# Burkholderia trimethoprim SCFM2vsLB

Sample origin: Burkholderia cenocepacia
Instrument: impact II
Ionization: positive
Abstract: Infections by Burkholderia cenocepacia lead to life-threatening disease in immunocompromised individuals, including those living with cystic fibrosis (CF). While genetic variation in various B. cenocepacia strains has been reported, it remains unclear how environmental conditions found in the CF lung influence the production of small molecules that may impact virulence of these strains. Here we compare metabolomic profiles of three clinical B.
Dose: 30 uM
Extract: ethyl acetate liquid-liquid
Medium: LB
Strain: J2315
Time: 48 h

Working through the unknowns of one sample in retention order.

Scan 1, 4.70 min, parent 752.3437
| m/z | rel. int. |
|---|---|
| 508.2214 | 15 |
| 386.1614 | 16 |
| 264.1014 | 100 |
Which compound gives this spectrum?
Ion C35H51N7NaO8S+, likely [M+Na]+ of C35H51N7O8S; structure open. Another ion of the same compound would help confirm this. Confidence 0.81.

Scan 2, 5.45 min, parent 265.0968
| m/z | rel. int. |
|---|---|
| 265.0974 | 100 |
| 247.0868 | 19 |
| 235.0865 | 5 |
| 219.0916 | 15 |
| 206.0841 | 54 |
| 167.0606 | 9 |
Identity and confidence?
[M+H]+ of C16H12N2O2, probably Perlolyrine, OCc1ccc(-c2nccc3c2[nH]c2ccccc23)o1. Confidence 0.72.
Peaks:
- 167.0606 C11H7N2+ (loss of C5H6O2)
- 219.0916 C15H11N2+ (loss of CH2O2)
- 235.0865 C15H11N2O+ (loss of CH2O)
- 247.0868 C16H11N2O+ (loss of H2O)
- 265.0974 precursor
Candidates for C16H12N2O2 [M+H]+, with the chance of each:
- Perlolyrine, OCc1ccc(-c2nccc3c2[nH]c2ccccc23)o1: 72%
- none of these: 28%

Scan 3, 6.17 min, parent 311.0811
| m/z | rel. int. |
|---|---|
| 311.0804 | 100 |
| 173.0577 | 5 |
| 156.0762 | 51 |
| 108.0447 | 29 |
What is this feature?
[M+H]+ of C12H14N4O4S, probably Sulfadimethoxine, COc1cc(NS(=O)(=O)c2ccc(N)cc2)nc(OC)n1. Confidence 0.81.
Peaks:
- 108.0447 C6H6NO+
- 156.0762 C6H10N3O2+ (loss of C6H5NO2S)
- 311.0804 precursor
Candidates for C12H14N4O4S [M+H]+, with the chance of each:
- Sulfadimethoxine, COc1cc(NS(=O)(=O)c2ccc(N)cc2)nc(OC)n1: 81%
- Sulfadoxine, COc1ncnc(NS(=O)(=O)c2ccc(N)cc2)c1OC: 10%
- sulphamoprine, COc1cc(OC)nc(NS(=O)(=O)c2ccc(N)cc2)n1: 6%
- none of these: 3%

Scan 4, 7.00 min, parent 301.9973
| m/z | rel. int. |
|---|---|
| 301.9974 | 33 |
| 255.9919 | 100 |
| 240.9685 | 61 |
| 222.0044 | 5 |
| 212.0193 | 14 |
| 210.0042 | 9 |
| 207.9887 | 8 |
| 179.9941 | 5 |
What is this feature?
Reads as metal adduct ion. Confidence 0.57.

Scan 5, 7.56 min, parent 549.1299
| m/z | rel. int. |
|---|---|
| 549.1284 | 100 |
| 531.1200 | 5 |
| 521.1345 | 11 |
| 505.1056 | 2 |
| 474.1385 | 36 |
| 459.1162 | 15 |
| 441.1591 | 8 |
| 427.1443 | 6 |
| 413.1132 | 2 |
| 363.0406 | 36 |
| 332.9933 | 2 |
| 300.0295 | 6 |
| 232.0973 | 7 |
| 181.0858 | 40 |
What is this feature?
Mass differences fit H2O to 531.1200, CO to 521.1345. Candidate ion formulas, none certain: C28H25N2O8S+ (100% of fragment height). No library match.

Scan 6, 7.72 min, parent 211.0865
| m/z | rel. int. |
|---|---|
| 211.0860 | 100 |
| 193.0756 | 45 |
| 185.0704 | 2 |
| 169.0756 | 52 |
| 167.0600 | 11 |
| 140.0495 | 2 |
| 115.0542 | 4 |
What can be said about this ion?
[M+H]+ of C13H10N2O, probably 1-acetyl beta carboline, CC(=O)c1nccc2c1[nH]c1ccccc12. Confidence 0.74.
Peaks:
- 115.0542 C9H7+ (loss of C4H4N2O)
- 140.0495 C10H6N+ (loss of C3H5NO)
- 167.0600 C11H7N2+ (loss of C2H4O)
- 169.0756 C11H9N2+ (loss of C2H2O)
- 193.0756 C13H9N2+ (loss of H2O)
- 211.0860 precursor
Candidates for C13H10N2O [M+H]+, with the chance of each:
- 1-acetyl beta carboline, CC(=O)c1nccc2c1[nH]c1ccccc12: 74%
- 1-(3H-benzo[e]benzimidazol-2-yl)ethanone, CC(=O)c1nc2c(ccc3ccccc32)[nH]1: 5%
- none of these: 21%

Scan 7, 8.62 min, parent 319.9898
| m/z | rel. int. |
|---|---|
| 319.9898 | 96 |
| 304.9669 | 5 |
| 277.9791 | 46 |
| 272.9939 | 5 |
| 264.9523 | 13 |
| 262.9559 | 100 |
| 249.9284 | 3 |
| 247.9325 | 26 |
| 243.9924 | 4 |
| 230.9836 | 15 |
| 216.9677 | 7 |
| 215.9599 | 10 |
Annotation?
Reads as inorganic or metal-containing ion. Confidence 0.80.

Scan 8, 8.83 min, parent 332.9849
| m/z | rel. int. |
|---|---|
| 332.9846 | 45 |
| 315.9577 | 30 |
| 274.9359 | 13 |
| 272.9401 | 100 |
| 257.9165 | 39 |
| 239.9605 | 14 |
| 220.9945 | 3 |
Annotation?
Reads as inorganic or metal-containing ion. Confidence 0.80.

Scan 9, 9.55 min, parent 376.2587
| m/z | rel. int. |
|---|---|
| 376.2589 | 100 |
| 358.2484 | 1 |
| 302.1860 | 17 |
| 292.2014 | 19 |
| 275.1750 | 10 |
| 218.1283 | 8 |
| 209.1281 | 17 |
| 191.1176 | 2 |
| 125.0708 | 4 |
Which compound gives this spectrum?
Tentatively CC(C)(C)C(=O)Nc1cc(NC(=O)C(C)(C)C)cc(NC(=O)C(C)(C)C)c1 (C21H33N3O3, [M+H]+). Class: Benzene and substituted derivatives. Confidence 0.69.
Peaks:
- 125.0708 C6H9N2O+
- 191.1176 C11H15N2O+ (loss of C10H19NO2)
- 209.1281 C11H17N2O2+ (loss of C10H17NO)
- 218.1283 C12H16N3O+ (loss of C9H18O2)
- 275.1750 C16H23N2O2+ (loss of C5H11NO)
- 292.2014 C16H26N3O2+ (loss of C5H8O)
- 302.1860 C17H24N3O2+ (loss of C4H10O)
- 358.2484 C21H32N3O2+ (loss of H2O)
- 376.2589 precursor
Candidates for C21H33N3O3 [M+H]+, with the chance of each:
- CC(C)(C)C(=O)Nc1cc(NC(=O)C(C)(C)C)cc(NC(=O)C(C)(C)C)c1: 69%
- none of these: 31%

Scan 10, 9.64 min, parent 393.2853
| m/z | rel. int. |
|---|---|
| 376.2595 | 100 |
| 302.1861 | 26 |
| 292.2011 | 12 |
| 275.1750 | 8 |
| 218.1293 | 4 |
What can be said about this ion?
Tentatively CC(C)(C)C(=O)Nc1cc(NC(=O)C(C)(C)C)cc(NC(=O)C(C)(C)C)c1 (C21H33N3O3, [M+NH4]+). Confidence 0.65.
Peaks:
- 275.1750 C16H23N2O2+ (loss of C5H14N2O)
- 292.2011 C16H26N3O2+ (loss of C5H11NO)
- 376.2595 C21H34N3O3+ (loss of NH3)
Candidates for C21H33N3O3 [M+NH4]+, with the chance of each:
- CC(C)(C)C(=O)Nc1cc(NC(=O)C(C)(C)C)cc(NC(=O)C(C)(C)C)c1: 65%
- none of these: 35%

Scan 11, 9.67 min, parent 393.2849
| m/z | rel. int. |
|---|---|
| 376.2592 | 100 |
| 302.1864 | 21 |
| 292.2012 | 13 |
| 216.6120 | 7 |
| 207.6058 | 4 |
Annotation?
Tentatively CC(C)(C)C(=O)Nc1cc(NC(=O)C(C)(C)C)cc(NC(=O)C(C)(C)C)c1 (C21H33N3O3, [M+NH4]+). Confidence 0.65.
Peaks:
- 292.2012 C16H26N3O2+ (loss of C5H11NO)
- 376.2592 C21H34N3O3+ (loss of NH3)
Candidates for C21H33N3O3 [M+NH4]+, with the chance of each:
- CC(C)(C)C(=O)Nc1cc(NC(=O)C(C)(C)C)cc(NC(=O)C(C)(C)C)c1: 65%
- none of these: 35%

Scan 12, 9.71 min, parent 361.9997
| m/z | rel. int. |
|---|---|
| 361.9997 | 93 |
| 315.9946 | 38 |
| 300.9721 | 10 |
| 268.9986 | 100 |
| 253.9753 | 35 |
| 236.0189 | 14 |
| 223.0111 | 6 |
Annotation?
Reads as metal adduct ion. Confidence 0.56.

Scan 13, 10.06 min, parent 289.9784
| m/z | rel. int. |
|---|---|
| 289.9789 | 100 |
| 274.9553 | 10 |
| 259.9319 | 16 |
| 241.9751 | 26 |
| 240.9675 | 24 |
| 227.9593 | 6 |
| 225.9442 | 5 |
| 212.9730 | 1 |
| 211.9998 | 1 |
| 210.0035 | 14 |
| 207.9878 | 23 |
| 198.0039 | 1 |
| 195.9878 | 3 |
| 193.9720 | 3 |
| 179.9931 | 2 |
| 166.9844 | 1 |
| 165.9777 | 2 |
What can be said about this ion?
Reads as inorganic or metal-containing ion. Confidence 0.80.

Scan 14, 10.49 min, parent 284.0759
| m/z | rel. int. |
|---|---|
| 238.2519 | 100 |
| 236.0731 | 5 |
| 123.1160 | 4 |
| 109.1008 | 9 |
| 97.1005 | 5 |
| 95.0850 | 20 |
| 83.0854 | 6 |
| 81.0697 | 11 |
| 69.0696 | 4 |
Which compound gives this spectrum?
Best ion formula, uncertain: C13H18NO2S2+. A better scan would help confirm this.

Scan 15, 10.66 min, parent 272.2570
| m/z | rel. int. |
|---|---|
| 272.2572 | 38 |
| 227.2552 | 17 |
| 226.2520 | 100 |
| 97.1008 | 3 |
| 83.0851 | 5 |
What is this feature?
[M+H]+ of C16H33NO2; a weak lead is 2-aminohexadecanoic acid, CCCCCCCCCCCCCCC(N)C(=O)O or something close to it. Confidence 0.53.
Peaks:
- 83.0851 C6H11+ (loss of C10H23NO2)
- 226.2520 C15H32N+ (loss of CH2O2)
- 272.2572 precursor
Candidates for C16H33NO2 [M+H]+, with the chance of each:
- 2-aminohexadecanoic acid, CCCCCCCCCCCCCCC(N)C(=O)O: 53%
- none of these: 47%

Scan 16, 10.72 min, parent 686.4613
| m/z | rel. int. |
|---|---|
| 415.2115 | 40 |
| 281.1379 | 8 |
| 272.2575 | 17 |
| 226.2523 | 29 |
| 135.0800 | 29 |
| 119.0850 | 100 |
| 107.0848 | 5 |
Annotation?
Candidate ion formulas, none certain: C40H64NO8+ (100% of fragment height). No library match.

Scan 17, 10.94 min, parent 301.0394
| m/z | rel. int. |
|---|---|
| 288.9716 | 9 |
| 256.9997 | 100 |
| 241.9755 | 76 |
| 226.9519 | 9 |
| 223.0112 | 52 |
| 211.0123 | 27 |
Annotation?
Likely iron adduct ion: FeC8H21O6S+. Confidence 0.65.

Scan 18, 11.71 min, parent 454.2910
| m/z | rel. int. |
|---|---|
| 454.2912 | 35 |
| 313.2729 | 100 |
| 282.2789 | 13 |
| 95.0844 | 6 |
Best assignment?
Ion C21H45NO7P+, likely [M+H]+ of C21H44NO7P; structure open. Class: Glycerophospholipids. Confidence 0.98.
Peaks:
- 95.0844 C7H11+
- 282.2789 C18H36NO+ (loss of C3H9O6P)
- 313.2729 C19H37O3+ (loss of C2H8NO4P)
- 454.2912 precursor

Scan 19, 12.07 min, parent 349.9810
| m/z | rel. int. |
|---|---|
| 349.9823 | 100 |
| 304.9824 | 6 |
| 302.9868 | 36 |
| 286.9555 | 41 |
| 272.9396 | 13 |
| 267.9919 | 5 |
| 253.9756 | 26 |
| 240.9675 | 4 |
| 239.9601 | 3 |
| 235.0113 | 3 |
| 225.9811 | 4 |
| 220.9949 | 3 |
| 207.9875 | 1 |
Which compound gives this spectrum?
Reads as inorganic or metal-containing ion. Confidence 0.80.

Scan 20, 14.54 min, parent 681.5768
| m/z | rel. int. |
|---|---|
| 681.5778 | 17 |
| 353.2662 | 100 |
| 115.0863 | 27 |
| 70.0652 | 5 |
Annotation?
[M+H]+ of C40H76N2O6; a weak lead is CCCCCCCCCCCCCC(CC(=O)NC(CCCN)C(=O)O)OC(=O)C(O)CCCCCCCCC1CC1CCCCCC or something close to it. Confidence 0.51.
Peaks:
- 70.0652 C4H8N+
- 115.0863 C5H11N2O+
- 681.5778 precursor
Candidates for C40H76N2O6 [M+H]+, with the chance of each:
- CCCCCCCCCCCCCC(CC(=O)NC(CCCN)C(=O)O)OC(=O)C(O)CCCCCCCCC1CC1CCCCCC: 32%
- CCCCCCCCCCCCCC(CC(=O)NC(CCCN)C(=O)O)OC(=O)CC(O)CCCCCCCC1CC1CCCCCC: 32%
- none of these: 36%

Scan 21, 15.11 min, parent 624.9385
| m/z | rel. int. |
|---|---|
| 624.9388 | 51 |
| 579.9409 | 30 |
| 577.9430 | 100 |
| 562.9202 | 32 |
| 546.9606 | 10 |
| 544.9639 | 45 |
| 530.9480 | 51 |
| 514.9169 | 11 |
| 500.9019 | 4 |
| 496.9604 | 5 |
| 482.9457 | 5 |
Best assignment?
Reads as inorganic or metal-containing ion. Confidence 0.80.

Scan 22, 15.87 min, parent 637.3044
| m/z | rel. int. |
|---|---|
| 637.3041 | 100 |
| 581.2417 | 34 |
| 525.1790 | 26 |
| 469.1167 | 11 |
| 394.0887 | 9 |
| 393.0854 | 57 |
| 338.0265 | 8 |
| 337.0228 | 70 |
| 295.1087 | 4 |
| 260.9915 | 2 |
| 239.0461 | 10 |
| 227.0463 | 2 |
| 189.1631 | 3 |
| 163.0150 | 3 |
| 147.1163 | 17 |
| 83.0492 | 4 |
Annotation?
Best ion formula, uncertain: C33H51O8P2+. Confidence 0.63.
Peaks:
- 83.0492 C5H7O+
- 147.1163 C11H15+
- 163.0150 C5H8O4P+
- 393.0854 C15H23O8P2+
- 469.1167 C21H27O8P2+ (loss of C12H24)
- 525.1790 C25H35O8P2+ (loss of C8H16)
- 581.2417 C29H43O8P2+ (loss of C4H8)
- 637.3041 precursor
Candidates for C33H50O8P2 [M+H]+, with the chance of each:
- CC(C)(C)c1ccc(OP2(=O)OCC3(CO2)COP(=O)(Oc2ccc(C(C)(C)C)cc2C(C)(C)C)OC3)c(C(C)(C)C)c1: 32%
- none of these: 68%
